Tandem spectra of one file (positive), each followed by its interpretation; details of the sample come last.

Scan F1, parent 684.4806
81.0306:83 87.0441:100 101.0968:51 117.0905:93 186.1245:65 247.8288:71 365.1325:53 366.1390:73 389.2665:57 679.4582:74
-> Tentative composition C34H71NO10P+. RT = 10.2 min

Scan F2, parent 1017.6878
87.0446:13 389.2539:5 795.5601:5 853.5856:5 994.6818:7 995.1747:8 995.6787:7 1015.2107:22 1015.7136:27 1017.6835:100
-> By mass alone: 87.0446 C4H7O2+. No formula scored well. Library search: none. RT = 10.2 min

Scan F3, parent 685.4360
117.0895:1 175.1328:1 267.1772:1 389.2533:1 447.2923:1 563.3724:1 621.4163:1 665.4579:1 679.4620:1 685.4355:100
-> Tentative composition C42H63NaO4P+. Another ion of the same compound would help confirm this. RT = 10.3 min

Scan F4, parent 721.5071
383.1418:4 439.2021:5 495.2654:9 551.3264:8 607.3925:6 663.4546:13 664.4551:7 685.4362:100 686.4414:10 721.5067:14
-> Tentative composition C44H70N2O4P+. Another ion of the same compound would help confirm this. Some main peaks are unassigned, so the spectrum may be mixed. RT = 10.3 min

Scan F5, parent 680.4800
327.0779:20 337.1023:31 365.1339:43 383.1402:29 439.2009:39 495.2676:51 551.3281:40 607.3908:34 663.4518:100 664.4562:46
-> Likely Tris(2,4-di-tert-butylphenyl)phosphate, CC(C)(C)c1ccc(OP(=O)(Oc2ccc(C(C)(C)C)cc2C(C)(C)C)Oc2ccc(C(C)(C)C)cc2C(C)(C)C)c(C(C)(C)C)c1 (C42H63O4P, [M+NH4]+). RT = 10.3 min

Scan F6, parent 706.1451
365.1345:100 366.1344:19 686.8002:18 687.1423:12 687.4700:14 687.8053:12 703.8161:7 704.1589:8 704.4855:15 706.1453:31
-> No formula scored well. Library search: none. RT = 10.4 min

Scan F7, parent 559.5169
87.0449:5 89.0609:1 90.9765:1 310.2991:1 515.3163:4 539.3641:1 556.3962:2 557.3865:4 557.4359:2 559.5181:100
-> Tentative composition C34H68N2NaO2+. Another ion of the same compound would help confirm this. RT = 10.4 min

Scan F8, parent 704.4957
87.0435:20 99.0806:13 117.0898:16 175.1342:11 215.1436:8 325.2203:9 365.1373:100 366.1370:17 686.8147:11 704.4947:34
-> By mass alone: 99.0806 C6H11O+, 87.0435 C4H7O2+. No formula scored well. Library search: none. RT = 10.4 min

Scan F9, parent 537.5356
281.2946:19[C18H37N2+] 282.2794:100[C18H36NO+] 283.2830:24 284.2843:2 299.3055:22[C18H39N2O+] 300.3094:6 310.3102:2 537.5347:78[C34H69N2O2+ precursor]
-> [M+H]+ of C34H68N2O2; a weak lead is N-[2-(hexadecanoylamino)ethyl]hexadecanamide, CCCCCCCCCCCCCCCC(=O)NCCNC(=O)CCCCCCCCCCCCCCC or something close to it. Likely class: Fatty Acyls. RT = 10.5 min.
Ranked candidates for C34H68N2O2 [M+H]+: 0.68 N-[2-(hexadecanoylamino)ethyl]hexadecanamide, CCCCCCCCCCCCCCCC(=O)NCCNC(=O)CCCCCCCCCCCCCCC; 0.32 not listed

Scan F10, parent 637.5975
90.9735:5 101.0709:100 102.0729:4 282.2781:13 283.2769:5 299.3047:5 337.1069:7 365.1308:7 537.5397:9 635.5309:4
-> Likely inorganic or metal-containing ion. A better scan would help confirm this. RT = 10.5 min

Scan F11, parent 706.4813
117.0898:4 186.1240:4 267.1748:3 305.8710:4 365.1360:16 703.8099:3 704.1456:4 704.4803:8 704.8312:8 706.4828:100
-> No formula scored well. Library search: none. RT = 10.5 min

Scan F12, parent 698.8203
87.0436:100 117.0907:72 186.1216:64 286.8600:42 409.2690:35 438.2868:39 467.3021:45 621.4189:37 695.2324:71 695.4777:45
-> By mass alone: 117.0907 C6H13O2+, 87.0436 C4H7O2+. No formula scored well. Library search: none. RT = 10.6 min

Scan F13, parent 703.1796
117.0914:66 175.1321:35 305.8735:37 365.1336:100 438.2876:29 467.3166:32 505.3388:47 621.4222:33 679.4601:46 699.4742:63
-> By mass alone: 117.0914 C6H13O2+. No formula scored well. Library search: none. RT = 10.6 min

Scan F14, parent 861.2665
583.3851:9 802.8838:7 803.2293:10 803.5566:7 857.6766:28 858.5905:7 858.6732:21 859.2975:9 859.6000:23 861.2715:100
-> No formula scored well. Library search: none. RT = 10.6 min

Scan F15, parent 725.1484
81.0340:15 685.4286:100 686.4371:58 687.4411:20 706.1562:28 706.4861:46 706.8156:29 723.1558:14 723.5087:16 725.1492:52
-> By mass alone: 81.0340 C5H5O+. No formula scored well. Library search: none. RT = 10.6 min

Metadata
Organism or sample type: Homo sapiens
MS platform: maXis
Study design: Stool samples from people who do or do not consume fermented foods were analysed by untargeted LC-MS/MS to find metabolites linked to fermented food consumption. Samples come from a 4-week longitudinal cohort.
Material: feces
Title: Danone fermentation study
